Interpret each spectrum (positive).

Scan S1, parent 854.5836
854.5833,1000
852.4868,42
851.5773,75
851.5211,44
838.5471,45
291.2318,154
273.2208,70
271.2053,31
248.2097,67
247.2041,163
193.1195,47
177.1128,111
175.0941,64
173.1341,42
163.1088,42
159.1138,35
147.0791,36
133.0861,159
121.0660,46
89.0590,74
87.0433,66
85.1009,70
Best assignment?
Best ion formula, uncertain: C43H84NO15+. tR 379 s.
Fragment ions: 85.1009 = C6H13+; 87.0433 = C4H7O2+; 89.0590 = C4H9O2+; 133.0861 = C6H13O3+; 177.1128 = C8H17O4+; 247.2041 = C17H27O+; 271.2053 = C19H27O+; 273.2208 = C19H29O+; 291.2318 = C19H31O2+; 838.5471 = C42H80NO15+ loss of CH4; 854.5833 = C43H84NO15+ precursor

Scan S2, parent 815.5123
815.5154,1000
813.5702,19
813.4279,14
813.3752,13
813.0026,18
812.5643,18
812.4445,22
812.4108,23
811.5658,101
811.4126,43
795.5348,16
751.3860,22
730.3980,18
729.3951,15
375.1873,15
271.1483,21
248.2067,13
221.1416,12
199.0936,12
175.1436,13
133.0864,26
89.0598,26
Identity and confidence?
Best ion formula, uncertain: C41H76NaO14+. This ion alone may not settle the call. tR 379 s.

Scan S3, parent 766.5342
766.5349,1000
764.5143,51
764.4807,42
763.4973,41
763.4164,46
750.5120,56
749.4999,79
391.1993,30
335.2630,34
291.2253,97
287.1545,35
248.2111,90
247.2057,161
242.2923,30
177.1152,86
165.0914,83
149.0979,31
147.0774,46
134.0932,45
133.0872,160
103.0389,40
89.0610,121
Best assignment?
Best ion formula, uncertain: C39H76NO13+. A better scan would help confirm this. tR 382 s.

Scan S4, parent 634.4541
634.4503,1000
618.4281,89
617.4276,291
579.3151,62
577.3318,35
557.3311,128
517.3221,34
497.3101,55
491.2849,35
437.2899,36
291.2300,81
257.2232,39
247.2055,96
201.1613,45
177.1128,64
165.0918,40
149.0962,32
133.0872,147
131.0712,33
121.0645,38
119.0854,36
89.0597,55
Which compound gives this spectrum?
Tentatively Nonoxynol-9, CCCCCCCCCc1ccc(OCCOCCOCCOCCOCCOCCOCCOCCOCCO)cc1 (C33H60O10, [M+NH4]+). A better scan would help confirm this. tR 382 s.
Fragment ions: 89.0597 = C4H9O2+; 119.0854 = C9H11+; 121.0645 = C8H9O+; 149.0962 = C10H13O+; 177.1128 = C8H17O4+; 247.2055 = C17H27O+; 291.2300 = C19H31O2+; 491.2849 = C24H43O10+; 517.3221 = C26H47NO9+•; 617.4276 = C33H61O10+ loss of NH3; 634.4503 = C33H64NO10+ precursor
Chance of each structure for C33H60O10 [M+NH4]+: Nonoxynol-9, CCCCCCCCCc1ccc(OCCOCCOCCOCCOCCOCCOCCOCCOCCO)cc1, p=0.54; not listed, p=0.46

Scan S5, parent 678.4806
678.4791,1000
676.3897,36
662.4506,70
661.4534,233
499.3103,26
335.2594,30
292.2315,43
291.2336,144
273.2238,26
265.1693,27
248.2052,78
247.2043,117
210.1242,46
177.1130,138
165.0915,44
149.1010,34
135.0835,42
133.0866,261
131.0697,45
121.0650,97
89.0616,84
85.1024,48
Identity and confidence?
Likely formula C35H64O11 ([M+NH4]+, ion C35H68NO11+). A better scan would help confirm this. tR 382 s.
Fragment ions: 121.0650 = C8H9O+; 131.0697 = C6H11O3+; 133.0866 = C6H13O3+; 165.0915 = C10H13O2+; 210.1242 = C12H18O3+•; 247.2043 = C17H27O+; 499.3103 = C23H47O11+; 661.4534 = C35H65O11+ loss of NH3; 678.4791 = C35H68NO11+ precursor
Chance of each structure for C35H64O11 [M+NH4]+: CCCCCCCCCc1ccc(OCCOCCOCCOCCOCCOCCOCCOCCOCCOCCO)cc1, p=0.35; CC(C)CCCCCCc1ccc(OCCOCCOCCOCCOCCOCCOCCOCCOCCOCCO)cc1, p=0.05; CCCCCCCCCc1ccccc1OCCOCCOCCOCCOCCOCCOCCOCCOCCOCCO, p=0.05; not listed, p=0.55

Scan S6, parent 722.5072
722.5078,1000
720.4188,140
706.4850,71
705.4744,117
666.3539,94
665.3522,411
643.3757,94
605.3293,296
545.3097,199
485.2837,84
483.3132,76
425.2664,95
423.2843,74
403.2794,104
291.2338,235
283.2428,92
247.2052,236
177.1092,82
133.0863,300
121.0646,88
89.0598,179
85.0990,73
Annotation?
Best ion formula, uncertain: C37H72NO12+. tR 383 s.

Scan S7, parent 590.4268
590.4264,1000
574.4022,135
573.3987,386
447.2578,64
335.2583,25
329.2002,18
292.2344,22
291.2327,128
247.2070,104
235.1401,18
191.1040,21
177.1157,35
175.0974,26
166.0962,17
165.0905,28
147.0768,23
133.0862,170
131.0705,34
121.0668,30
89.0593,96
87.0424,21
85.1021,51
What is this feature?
Tentatively CCCCCCCCCc1ccc(OCCOCCOCCOCCOCCOCCOCCOCCO)cc1 or a related isomer (C31H56O9, [M+NH4]+). tR 383 s.
Fragment ions: 131.0705 = C6H11O3+; 165.0905 = C10H13O2+; 291.2327 = C19H31O2+; 447.2578 = C22H39O9+; 573.3987 = C31H57O9+ loss of NH3; 590.4264 = C31H60NO9+ precursor
Chance of each structure for C31H56O9 [M+NH4]+: CCCCCCC(C)(C)c1ccc(OCCOCCOCCOCCOCCOCCOCCOCCO)cc1, p=0.19; CCCCCCCCCc1ccc(OCCOCCOCCOCCOCCOCCOCCOCCO)cc1, p=0.18; not listed, p=0.63

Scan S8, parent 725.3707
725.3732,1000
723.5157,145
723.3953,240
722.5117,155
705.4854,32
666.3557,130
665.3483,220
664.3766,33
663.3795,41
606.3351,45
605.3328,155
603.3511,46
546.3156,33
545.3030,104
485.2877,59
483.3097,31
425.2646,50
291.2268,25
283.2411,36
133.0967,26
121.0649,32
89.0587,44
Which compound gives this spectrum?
Best ion formula, uncertain: C35H58NaO14+. A better scan would help confirm this. tR 384 s.
Fragment ions: 89.0587 = C4H9O2+; 121.0649 = C8H9O+; 283.2411 = C21H31+; 425.2646 = C25H38NaO4+; 483.3097 = C28H44NaO5+; 485.2877 = C27H42NaO6+; 546.3156 = C29H47NaO8+•; 605.3328 = C33H49O10+; 664.3766 = C34H57NaO11+•; 665.3483 = C33H54NaO12+ loss of C2H4O2; 725.3732 = C35H58NaO14+ precursor

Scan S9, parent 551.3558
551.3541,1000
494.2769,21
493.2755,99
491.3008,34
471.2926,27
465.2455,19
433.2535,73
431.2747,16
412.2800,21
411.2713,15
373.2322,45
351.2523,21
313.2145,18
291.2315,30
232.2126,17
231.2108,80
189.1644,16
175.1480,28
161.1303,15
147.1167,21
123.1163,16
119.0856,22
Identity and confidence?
Best ion formula, uncertain: C29H52NaO8+. This ion alone may not settle the call. tR 385 s.
Fragment ions: 119.0856 = C9H11+; 123.1163 = C9H15+; 147.1167 = C11H15+; 175.1480 = C13H19+; 189.1644 = C14H21+; 231.2108 = C17H27+; 291.2315 = C19H31O2+; 313.2145 = C19H30NaO2+; 351.2523 = C21H35O4+; 373.2322 = C21H34NaO4+; 431.2747 = C24H40NaO5+; 433.2535 = C23H38NaO6+; 465.2455 = C23H38NaO8+ loss of C6H14; 493.2755 = C25H42NaO8+ loss of C4H10; 551.3541 = C29H52NaO8+ precursor

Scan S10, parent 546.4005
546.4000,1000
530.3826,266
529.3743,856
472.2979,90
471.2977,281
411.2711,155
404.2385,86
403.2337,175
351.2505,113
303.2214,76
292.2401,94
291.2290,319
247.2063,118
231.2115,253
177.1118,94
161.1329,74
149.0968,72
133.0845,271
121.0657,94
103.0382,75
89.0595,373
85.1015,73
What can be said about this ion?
Tentatively CCCCCCCCCc1ccc(OCCOCCOCCOCCOCCOCCOCCO)cc1 or a related isomer (C29H52O8, [M+NH4]+). tR 385 s.
Fragment ions: 85.1015 = C6H13+; 103.0382 = C4H7O3+; 149.0968 = C10H13O+; 161.1329 = C12H17+; 231.2115 = C17H27+; 247.2063 = C17H27O+; 292.2401 = C19H32O2+•; 403.2337 = C20H35O8+; 529.3743 = C29H53O8+ loss of NH3; 546.4000 = C29H56NO8+ precursor
Chance of each structure for C29H52O8 [M+NH4]+: CCCCCCC(C)(C)c1ccc(OCCOCCOCCOCCOCCOCCOCCO)cc1, p=0.21; CCCCCCCCCc1ccc(OCCOCCOCCOCCOCCOCCOCCO)cc1, p=0.12; not listed, p=0.67

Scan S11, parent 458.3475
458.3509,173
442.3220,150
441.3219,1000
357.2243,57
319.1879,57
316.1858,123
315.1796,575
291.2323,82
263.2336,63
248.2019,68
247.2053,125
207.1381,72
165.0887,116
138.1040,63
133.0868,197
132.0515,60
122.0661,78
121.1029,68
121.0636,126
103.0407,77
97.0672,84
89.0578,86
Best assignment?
Best ion formula, uncertain: C25H48NO6+. A better scan would help confirm this. tR 386 s.
Fragment ions: 121.0636 = C8H9O+; 207.1381 = C13H19O2+; 247.2053 = C17H27O+; 248.2019 = C16H26NO+; 315.1796 = C16H27O6+; 357.2243 = C19H33O6+; 441.3219 = C25H45O6+ loss of NH3; 458.3509 = C25H48NO6+ precursor

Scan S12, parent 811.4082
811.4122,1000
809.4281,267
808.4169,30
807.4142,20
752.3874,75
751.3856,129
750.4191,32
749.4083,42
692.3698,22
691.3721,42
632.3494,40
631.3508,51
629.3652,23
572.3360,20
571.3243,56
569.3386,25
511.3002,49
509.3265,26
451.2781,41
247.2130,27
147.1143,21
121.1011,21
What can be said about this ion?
Best ion formula, uncertain: C41H63O16+. A better scan would help confirm this. tR 388 s.

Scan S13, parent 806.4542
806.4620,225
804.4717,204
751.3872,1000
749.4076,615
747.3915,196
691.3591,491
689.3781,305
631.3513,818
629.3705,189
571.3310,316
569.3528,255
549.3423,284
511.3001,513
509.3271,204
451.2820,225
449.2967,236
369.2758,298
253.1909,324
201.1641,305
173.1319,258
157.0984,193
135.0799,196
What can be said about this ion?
Best ion formula, uncertain: C39H68NO16+. A better scan would help confirm this. tR 389 s.
Fragment ions: 135.0799 = C9H11O+; 173.1319 = C13H17+; 201.1641 = C15H21+; 369.2758 = C25H37O2+; 549.3423 = C31H49O8+; 569.3528 = C27H53O12+; 571.3310 = C26H51O13+; 631.3513 = C28H55O15+; 691.3591 = C36H53NO12+•

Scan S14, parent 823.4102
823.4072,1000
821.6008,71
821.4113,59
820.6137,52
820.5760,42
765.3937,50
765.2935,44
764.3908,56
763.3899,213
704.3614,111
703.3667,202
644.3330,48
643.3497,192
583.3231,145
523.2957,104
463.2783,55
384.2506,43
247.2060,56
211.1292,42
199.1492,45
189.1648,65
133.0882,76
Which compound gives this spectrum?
Best ion formula, uncertain: C40H64NaO16+. A better scan would help confirm this. tR 390 s.
Fragment ions: 211.1292 = C10H20NaO3+; 247.2060 = C17H27O+; 384.2506 = C21H36O6+•; 463.2783 = C28H40NaO4+; 583.3231 = C32H48NaO8+; 823.4072 = C40H64NaO16+ precursor

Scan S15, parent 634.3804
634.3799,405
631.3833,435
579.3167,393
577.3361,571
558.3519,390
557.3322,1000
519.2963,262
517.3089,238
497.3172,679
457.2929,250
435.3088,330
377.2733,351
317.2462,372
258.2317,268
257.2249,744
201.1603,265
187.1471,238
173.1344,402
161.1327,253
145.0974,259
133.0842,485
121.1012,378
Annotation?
Best ion formula, uncertain: C31H56NO12+. This ion alone may not settle the call. tR 391 s.

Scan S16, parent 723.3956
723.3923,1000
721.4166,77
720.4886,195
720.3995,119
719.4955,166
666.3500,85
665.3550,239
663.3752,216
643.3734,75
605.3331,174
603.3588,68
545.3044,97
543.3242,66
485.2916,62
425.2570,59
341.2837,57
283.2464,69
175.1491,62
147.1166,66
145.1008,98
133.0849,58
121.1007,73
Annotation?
Mass differences fit C2H4O2 to 663.3752. Small ions: 147.1166 C11H15+, 145.1008 C11H13+, 121.1007 C9H13+. tR 391 s.

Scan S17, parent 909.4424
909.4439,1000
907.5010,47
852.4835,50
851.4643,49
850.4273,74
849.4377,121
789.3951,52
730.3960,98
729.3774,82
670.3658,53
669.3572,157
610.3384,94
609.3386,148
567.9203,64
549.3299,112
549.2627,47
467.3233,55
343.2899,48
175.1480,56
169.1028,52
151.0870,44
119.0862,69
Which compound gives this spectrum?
Best ion formula, uncertain: C44H70NaO18+. A better scan would help confirm this. tR 392 s.
Fragment ions: 119.0862 = C9H11+; 175.1480 = C13H19+; 467.3233 = C23H47O9+; 549.2627 = C27H42NaO10+; 609.3386 = C34H50NaO8+; 669.3572 = C36H54NaO10+; 670.3658 = C36H55NaO10+•; 729.3774 = C38H58NaO12+; 909.4439 = C44H70NaO18+ precursor

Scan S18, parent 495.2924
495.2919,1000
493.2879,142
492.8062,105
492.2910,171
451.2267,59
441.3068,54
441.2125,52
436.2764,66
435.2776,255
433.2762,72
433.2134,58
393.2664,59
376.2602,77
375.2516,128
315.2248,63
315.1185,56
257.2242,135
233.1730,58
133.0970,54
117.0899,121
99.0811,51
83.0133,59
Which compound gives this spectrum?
Best ion formula, uncertain: C25H44NaO8+. tR 392 s.

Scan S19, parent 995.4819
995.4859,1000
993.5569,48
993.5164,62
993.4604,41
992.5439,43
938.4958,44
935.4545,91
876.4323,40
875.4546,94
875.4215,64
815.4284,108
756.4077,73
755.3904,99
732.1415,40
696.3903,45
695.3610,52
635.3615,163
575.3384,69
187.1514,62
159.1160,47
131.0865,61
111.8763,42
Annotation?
Best ion formula, uncertain: C48H76NaO20+. tR 393 s.
Fragment ions: 159.1160 = C12H15+; 755.3904 = C31H63O20+; 875.4546 = C41H72NaO18+; 935.4545 = C46H72NaO18+ loss of C2H4O2; 995.4859 = C48H76NaO20+ precursor

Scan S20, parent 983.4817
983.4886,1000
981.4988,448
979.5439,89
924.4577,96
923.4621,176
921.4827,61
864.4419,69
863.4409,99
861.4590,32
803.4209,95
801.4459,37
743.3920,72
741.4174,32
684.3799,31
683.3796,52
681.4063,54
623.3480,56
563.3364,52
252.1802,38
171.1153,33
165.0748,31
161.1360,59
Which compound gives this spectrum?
Mass differences fit C2H4O2 to 923.4621, C6H12O6 to 803.4209. tR 395 s.

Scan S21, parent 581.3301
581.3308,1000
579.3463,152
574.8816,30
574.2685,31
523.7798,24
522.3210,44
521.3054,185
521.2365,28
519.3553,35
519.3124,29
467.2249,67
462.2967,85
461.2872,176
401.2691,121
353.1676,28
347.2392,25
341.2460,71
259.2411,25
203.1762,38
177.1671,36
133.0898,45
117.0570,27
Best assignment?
Best ion formula, uncertain: C31H49O10+. A better scan would help confirm this. tR 396 s.

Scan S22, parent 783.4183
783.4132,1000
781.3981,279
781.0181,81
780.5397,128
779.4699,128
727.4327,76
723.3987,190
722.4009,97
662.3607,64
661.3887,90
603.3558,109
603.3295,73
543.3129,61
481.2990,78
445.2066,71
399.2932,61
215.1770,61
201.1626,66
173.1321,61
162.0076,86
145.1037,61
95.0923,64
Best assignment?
Mass differences fit C2H4O2 to 723.3987, C6H12O6 to 603.3558. Small ions: 173.1321 C13H17+. tR 397 s.

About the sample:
Sample origin: Homo sapiens
Acquired on: maXis
Study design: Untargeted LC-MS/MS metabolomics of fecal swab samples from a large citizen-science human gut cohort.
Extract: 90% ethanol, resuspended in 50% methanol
Material: feces
Dataset: AmericanGut3K dataset
MassIVE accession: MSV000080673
